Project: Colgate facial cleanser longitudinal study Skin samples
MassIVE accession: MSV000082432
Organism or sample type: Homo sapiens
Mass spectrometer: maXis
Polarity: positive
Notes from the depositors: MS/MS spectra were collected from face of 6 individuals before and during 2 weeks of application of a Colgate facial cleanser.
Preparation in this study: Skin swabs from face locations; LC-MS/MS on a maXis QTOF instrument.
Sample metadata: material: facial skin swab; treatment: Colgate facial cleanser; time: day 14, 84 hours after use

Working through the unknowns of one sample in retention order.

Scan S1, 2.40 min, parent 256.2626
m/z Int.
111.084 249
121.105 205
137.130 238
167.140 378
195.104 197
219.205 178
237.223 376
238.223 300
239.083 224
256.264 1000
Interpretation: Formula: undetermined. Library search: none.

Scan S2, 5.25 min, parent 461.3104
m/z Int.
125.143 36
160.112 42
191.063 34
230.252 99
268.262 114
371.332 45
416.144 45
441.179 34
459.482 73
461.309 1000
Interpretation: Best ion formula, uncertain: C24H45O8+. Another ion of the same compound would help confirm this.

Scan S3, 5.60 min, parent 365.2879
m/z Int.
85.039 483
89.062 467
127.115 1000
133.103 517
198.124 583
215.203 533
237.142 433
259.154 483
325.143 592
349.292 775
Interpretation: Low-mass fragments fit 85.039 C3H5N2O+. Formula: undetermined. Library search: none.

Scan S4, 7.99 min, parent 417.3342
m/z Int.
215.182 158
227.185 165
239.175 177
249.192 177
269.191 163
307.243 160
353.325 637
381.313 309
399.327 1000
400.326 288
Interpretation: Best ion formula, uncertain: C27H45O3+. Some main peaks are unassigned, so the spectrum may be mixed.

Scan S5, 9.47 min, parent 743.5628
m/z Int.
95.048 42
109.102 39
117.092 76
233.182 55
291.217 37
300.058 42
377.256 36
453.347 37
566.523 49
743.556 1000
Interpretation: Low-mass fragments fit 117.092 C6H13O2+, 109.102 C8H13+. Formula: undetermined. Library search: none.
